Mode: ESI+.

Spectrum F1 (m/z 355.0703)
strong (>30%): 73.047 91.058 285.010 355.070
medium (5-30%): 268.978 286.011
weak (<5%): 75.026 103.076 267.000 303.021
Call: Reads as siloxane background ion. Estimated probability 0.95. Elutes at 202 s.

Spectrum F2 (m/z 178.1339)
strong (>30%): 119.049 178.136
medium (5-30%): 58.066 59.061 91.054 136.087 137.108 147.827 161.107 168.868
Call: Precursor loses NH3 to 161.107, C3H6 to 136.087. Low-mass fragments fit 161.107 C10H13N2+, 137.108 C8H13N2+, 136.087 C7H10N3+, 91.054 C7H7+, 59.061 C2H7N2+, 58.066 C3H8N+. Possible markers: 91.054 (benzyl or tropylium). Formula: undetermined. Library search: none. Elutes at 295 s.

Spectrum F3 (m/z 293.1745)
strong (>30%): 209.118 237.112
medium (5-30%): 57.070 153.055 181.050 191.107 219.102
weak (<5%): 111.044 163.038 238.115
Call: Ion formula probably C17H25O4+. The call may need more than this one scan. Estimated probability 0.53. Elutes at 232 s.
Peak formulas, by exact mass: 237.112 = C13H17O4+ (loss of C4H8); 219.102 = C13H15O3+ (loss of C4H10O); 209.118 = C12H17O3+ (loss of C5H8O); 191.107 = C12H15O2+ (loss of C5H10O2); 181.050 = C9H9O4+ (loss of C8H16); 153.055 = C8H9O3+ (loss of C9H16O); 111.044 = C6H7O2+ (loss of C11H18O2); 57.070 = C4H9+

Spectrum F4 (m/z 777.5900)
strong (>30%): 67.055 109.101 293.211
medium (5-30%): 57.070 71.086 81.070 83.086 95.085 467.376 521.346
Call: Low-mass fragments fit 109.101 C8H13+, 95.085 C7H11+, 83.086 C6H11+, 81.070 C6H9+, 71.086 C5H11+, 67.055 C5H7+, 57.070 C4H9+. Formula: undetermined. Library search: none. Elutes at 205 s.

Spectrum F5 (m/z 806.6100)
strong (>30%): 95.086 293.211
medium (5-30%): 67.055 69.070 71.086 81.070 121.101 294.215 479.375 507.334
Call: Low-mass fragments fit 121.101 C9H13+, 95.086 C7H11+, 81.070 C6H9+, 71.086 C5H11+, 69.070 C5H9+, 67.055 C5H7+. Formula: undetermined. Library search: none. Elutes at 203 s.

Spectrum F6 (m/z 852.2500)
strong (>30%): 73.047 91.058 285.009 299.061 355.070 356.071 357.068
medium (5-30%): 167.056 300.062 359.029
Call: Reads as siloxane background ion. Estimated probability 0.95. Elutes at 202 s.

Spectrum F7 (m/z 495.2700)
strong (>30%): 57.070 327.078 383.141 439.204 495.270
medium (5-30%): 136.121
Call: Composition C37H35O+; not identified further. Possibly formed in the source. Elutes at 246 s.

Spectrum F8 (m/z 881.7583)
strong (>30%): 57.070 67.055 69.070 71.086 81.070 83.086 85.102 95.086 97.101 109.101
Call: Ion formula probably C57H101O6+. Estimated probability 0.55. Elutes at 250 s.
Peak formulas, by exact mass: 109.101 = C8H13+; 97.101 = C7H13+; 95.086 = C7H11+; 85.102 = C6H13+; 83.086 = C6H11+; 81.070 = C6H9+; 71.086 = C5H11+; 69.070 = C5H9+; 67.055 = C5H7+; 57.070 = C4H9+

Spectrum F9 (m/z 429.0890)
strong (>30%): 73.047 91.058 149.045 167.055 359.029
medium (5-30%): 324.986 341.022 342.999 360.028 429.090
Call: Reads as siloxane background ion. Estimated probability 0.95. Elutes at 221 s.

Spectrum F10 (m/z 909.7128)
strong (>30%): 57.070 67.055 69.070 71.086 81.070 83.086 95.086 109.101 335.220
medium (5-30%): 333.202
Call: Low-mass fragments fit 109.101 C8H13+, 95.086 C7H11+, 83.086 C6H11+, 81.070 C6H9+, 71.086 C5H11+, 69.070 C5H9+, 67.055 C5H7+, 57.070 C4H9+. Formula: undetermined. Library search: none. Elutes at 256 s.

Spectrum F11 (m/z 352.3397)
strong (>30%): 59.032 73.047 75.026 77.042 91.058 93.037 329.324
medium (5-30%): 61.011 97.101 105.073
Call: Low-mass fragments fit 97.101 C7H13+. Formula: undetermined. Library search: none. Elutes at 210 s.

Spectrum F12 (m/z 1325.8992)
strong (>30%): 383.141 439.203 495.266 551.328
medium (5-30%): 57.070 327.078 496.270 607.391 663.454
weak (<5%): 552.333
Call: Likely Tris(2,4-di-tert-butylphenyl)phosphate, CC(C)(C)c1ccc(OP(=O)(Oc2ccc(C(C)(C)C)cc2C(C)(C)C)Oc2ccc(C(C)(C)C)cc2C(C)(C)C)c(C(C)(C)C)c1 (C42H63O4P, [2M+H]+). Likely class: Organic phosphoric acids and derivatives. Another ion of the same compound would help confirm this. Estimated probability 0.77. Elutes at 244 s.
Peak formulas, by exact mass: 383.141 = C22H24O4P+; 327.078 = C18H16O4P+; 57.070 = C4H9+ (*C(C)(C)C)

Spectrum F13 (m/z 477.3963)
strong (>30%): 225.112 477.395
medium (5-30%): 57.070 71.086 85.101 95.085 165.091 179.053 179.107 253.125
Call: Low-mass fragments fit 95.085 C7H11+, 85.101 C6H13+, 71.086 C5H11+, 57.070 C4H9+. Formula: undetermined. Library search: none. Elutes at 211 s.

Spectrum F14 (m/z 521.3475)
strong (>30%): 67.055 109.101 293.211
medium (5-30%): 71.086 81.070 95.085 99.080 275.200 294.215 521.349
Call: Ranked ion formulas (unconfirmed): C30H49O7+, score 0.87. Top candidate: [M+H]+ of C30H48O7. Assuming C30H49O7+: fragment formulas: 293.211 C18H29O3+, 275.200 C18H27O2+, 109.101 C8H13+, 99.080 C6H11O+, 95.085 C7H11+, 81.070 C6H9+, 71.086 C5H11+, 67.055 C5H7+. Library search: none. Elutes at 204 s.

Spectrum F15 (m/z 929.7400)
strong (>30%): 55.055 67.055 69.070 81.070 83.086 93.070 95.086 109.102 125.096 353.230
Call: Low-mass fragments fit 125.096 C8H13O+, 109.102 C8H13+, 95.086 C7H11+, 93.070 C7H9+, 83.086 C6H11+, 81.070 C6H9+, 69.070 C5H9+, 67.055 C5H7+, 55.055 C4H7+. Formula: undetermined. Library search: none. Elutes at 232 s.

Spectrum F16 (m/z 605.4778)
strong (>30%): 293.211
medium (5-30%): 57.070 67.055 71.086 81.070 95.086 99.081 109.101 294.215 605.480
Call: Ion formula probably C37H65O6+. Estimated probability 0.85. Elutes at 315 s.
Peak formulas, by exact mass: 605.480 = C37H65O6+ (precursor); 293.211 = C18H29O3+; 109.101 = C8H13+; 99.081 = C6H11O+; 95.086 = C7H11+; 81.070 = C6H9+; 71.086 = C5H11+; 67.055 = C5H7+; 57.070 = C4H9+

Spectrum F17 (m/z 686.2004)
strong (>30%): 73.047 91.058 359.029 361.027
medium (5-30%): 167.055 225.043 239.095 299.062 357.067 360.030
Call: Reads as siloxane background ion. Estimated probability 0.95. Elutes at 269 s.

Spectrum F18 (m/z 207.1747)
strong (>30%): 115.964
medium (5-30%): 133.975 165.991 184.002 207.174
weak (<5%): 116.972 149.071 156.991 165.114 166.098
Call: Ion formula probably C14H23O+. The call may need more than this one scan. Some main peaks are unassigned, so the spectrum may be mixed. Elutes at 275 s.

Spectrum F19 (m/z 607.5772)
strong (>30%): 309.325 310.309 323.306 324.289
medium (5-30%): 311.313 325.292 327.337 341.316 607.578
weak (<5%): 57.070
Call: Likely formula C38H74N2O3 ([M+H]+, ion C38H75N2O3+). Likely class: Fatty Acyls. Estimated probability 0.90. Elutes at 238 s.
Peak formulas, by exact mass: 607.578 = C38H75N2O3+ (precursor); 341.316 = C20H41N2O2+; 327.337 = C20H43N2O+; 324.289 = C20H38NO2+; 323.306 = C20H39N2O+; 57.070 = C4H9+

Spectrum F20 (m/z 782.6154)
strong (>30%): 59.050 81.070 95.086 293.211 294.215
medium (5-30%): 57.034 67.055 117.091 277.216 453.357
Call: Low-mass fragments fit 117.091 C6H13O2+, 95.086 C7H11+, 81.070 C6H9+, 67.055 C5H7+, 59.050 C3H7O+, 57.034 C3H5O+. Formula: undetermined. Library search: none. Elutes at 200 s.

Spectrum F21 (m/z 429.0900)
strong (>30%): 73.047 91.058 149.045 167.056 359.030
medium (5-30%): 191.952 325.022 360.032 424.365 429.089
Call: Reads as siloxane background ion. Estimated probability 0.95. Elutes at 253 s.

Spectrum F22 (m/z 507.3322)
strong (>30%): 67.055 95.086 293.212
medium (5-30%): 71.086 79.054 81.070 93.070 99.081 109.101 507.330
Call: Ranked ion formulas (unconfirmed): C29H47O7+, score 0.89. Top candidate: [M+H]+ of C29H46O7. Assuming C29H47O7+: fragments: 293.212 C18H29O3+, 109.101 C8H13+, 99.081 C6H11O+, 95.086 C7H11+, 93.070 C7H9+, 81.070 C6H9+, 79.054 C6H7+, 71.086 C5H11+, 67.055 C5H7+. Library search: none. Elutes at 200 s.

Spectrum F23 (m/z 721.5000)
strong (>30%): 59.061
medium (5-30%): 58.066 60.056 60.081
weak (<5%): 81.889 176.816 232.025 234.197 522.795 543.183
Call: Low-mass fragments fit 60.081 C3H10N+, 59.061 C2H7N2+, 58.066 C3H8N+. Formula: undetermined. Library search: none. Elutes at 243 s.

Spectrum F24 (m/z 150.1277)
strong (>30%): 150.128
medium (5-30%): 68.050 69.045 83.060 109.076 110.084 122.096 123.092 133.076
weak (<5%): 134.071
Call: Composition C10H16N+; not identified further. Elutes at 277 s.

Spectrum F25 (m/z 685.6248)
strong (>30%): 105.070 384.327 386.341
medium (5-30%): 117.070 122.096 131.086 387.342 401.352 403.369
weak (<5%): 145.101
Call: Likely formula C44H80N2O3 ([M+H]+, ion C44H81N2O3+). Likely class: Fatty Acyls. Estimated probability 0.83. Elutes at 228 s.
Candidates for C44H80N2O3 [M+H]+, with the chance of each: 0.30 CCCCCCCCCCCCCCCCCC(=O)NCc1cccc(CNC(=O)CCCCCCCCCCC(O)CCCCCC)c1; 0.70 other
Peak formulas, by exact mass: 403.369 = C26H47N2O+; 401.352 = C26H45N2O+; 386.341 = C26H44NO+; 384.327 = C26H42NO+; 145.101 = C11H13+; 131.086 = C10H11+; 122.096 = C8H12N+; 117.070 = C9H9+; 105.070 = C8H9+

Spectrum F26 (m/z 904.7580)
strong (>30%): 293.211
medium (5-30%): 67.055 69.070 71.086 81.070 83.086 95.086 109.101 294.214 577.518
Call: Ion formula probably C55H102NO8+. Elutes at 312 s.
Peak formulas, by exact mass: 577.518 = C37H69O4+; 293.211 = C18H29O3+; 109.101 = C8H13+; 95.086 = C7H11+; 83.086 = C6H11+; 81.070 = C6H9+; 71.086 = C5H11+; 69.070 = C5H9+; 67.055 = C5H7+

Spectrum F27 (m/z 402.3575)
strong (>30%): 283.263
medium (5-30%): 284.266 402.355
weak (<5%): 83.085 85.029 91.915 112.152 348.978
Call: [M]+ of C23H48NO4; a weak lead is 2-hexadecanoyloxyethyl-bis(2-hydroxyethyl)-methylazanium, CCCCCCCCCCCCCCCC(=O)OCC[N+](C)(CCO)CCO or something close to it. Estimated probability 0.51. Elutes at 296 s.
Candidates, with the chance of each: 0.41 2-hexadecanoyloxyethyl-bis(2-hydroxyethyl)-methylazanium, CCCCCCCCCCCCCCCC(=O)OCC[N+](C)(CCO)CCO as [M]+; 0.03 2-[2-[2-(methylamino)ethoxy]ethoxy]ethyl hexadecanoate, CCCCCCCCCCCCCCCC(=O)OCCOCCOCCNC as [M+H]+; 0.56 other
Peak formulas, by exact mass: 402.355 = C23H48NO4+ (precursor); 283.263 = C18H35O2+ (loss of C5H13NO2); 85.029 = C4H5O2+

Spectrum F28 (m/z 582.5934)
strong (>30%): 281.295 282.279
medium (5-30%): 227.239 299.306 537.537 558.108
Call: [M+NH4]+ of C36H72N2O2; a weak lead is N-[2-(hexadecanoylamino)ethyl]octadecanamide, CCCCCCCCCCCCCCCCCC(=O)NCCNC(=O)CCCCCCCCCCCCCCC or something close to it. Estimated probability 0.50. Elutes at 290 s.
Candidates for C36H72N2O2 [M+NH4]+, with the chance of each: 0.38 N-[2-(hexadecanoylamino)ethyl]octadecanamide, CCCCCCCCCCCCCCCCCC(=O)NCCNC(=O)CCCCCCCCCCCCCCC; 0.62 other
Peak formulas, by exact mass: 537.537 = C34H69N2O2+ (loss of C2H7N); 299.306 = C18H39N2O+; 282.279 = C18H36NO+; 281.295 = C18H37N2+

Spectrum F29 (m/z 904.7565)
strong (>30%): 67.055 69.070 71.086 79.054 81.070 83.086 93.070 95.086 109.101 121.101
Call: Probably CAR 18:0;O, C25H49NO5, as [2M+NH4]+. Another ion of the same compound would help confirm this. Estimated probability 0.73. Elutes at 245 s.
Peak formulas, by exact mass: 121.101 = C9H13+; 109.101 = C8H13+; 95.086 = C7H11+; 93.070 = C7H9+; 83.086 = C6H11+; 81.070 = C6H9+; 79.054 = C6H7+; 71.086 = C5H11+; 69.070 = C5H9+; 67.055 = C5H7+

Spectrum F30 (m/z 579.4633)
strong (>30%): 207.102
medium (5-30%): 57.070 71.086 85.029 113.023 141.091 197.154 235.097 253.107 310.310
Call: Low-mass fragments fit 113.023 C5H5O3+, 85.029 C4H5O2+, 71.086 C5H11+, 57.070 C4H9+. Formula: undetermined. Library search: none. Elutes at 227 s.

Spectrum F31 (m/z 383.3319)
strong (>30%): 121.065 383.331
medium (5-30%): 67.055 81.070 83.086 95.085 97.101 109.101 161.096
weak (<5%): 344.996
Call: Ranked ion formulas (unconfirmed): C27H43O+, score 0.76. Assuming C27H43O+: main product ions: 161.096 C11H13O+, 121.065 C8H9O+, 109.101 C8H13+, 97.101 C7H13+, 95.085 C7H11+, 83.086 C6H11+, 81.070 C6H9+, 67.055 C5H7+. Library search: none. Elutes at 202 s.

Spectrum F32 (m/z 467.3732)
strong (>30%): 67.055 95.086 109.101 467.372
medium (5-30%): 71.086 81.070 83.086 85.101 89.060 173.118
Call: Ion formula probably C28H51O5+. Estimated probability 0.81. Elutes at 212 s.
Peak formulas, by exact mass: 467.372 = C28H51O5+ (precursor); 173.118 = C9H17O3+; 109.101 = C8H13+; 95.086 = C7H11+; 85.101 = C6H13+; 83.086 = C6H11+; 81.070 = C6H9+; 71.086 = C5H11+; 67.055 = C5H7+

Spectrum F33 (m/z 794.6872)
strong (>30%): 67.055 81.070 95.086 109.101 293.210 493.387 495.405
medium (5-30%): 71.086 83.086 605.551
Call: Ion formula probably C48H92NO7+. Elutes at 214 s.
Peak formulas, by exact mass: 605.551 = C39H73O4+ (loss of C9H19NO3); 495.405 = C30H55O5+; 293.210 = C18H29O3+; 109.101 = C8H13+; 95.086 = C7H11+; 83.086 = C6H11+; 81.070 = C6H9+; 71.086 = C5H11+; 67.055 = C5H7+

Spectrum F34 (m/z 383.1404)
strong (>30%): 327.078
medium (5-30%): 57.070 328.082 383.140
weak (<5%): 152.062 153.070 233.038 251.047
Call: [M+H]+ of C22H23O4P; a weak lead is (2-tert-butylphenyl) diphenyl phosphate, CC(C)(C)c1ccccc1OP(=O)(Oc1ccccc1)Oc1ccccc1 or something close to it. Estimated probability 0.51. Elutes at 243 s.
Candidates for C22H23O4P [M+H]+, with the chance of each: 0.17 (2-tert-butylphenyl) diphenyl phosphate, CC(C)(C)c1ccccc1OP(=O)(Oc1ccccc1)Oc1ccccc1; 0.17 (4-tert-butylphenyl) diphenyl phosphate, CC(C)(C)c1ccc(OP(=O)(Oc2ccccc2)Oc2ccccc2)cc1; 0.66 other
Peak formulas, by exact mass: 383.140 = C22H24O4P+ (precursor); 327.078 = C18H16O4P+ (loss of C4H8); 57.070 = C4H9+

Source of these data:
Instrument: Q Exactive
Study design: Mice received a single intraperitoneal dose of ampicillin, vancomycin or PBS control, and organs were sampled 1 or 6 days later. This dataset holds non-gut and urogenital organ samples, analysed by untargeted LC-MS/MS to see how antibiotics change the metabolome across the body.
This injection: run type: blank
Data set: ABX 3D Mouse Plates 22-28
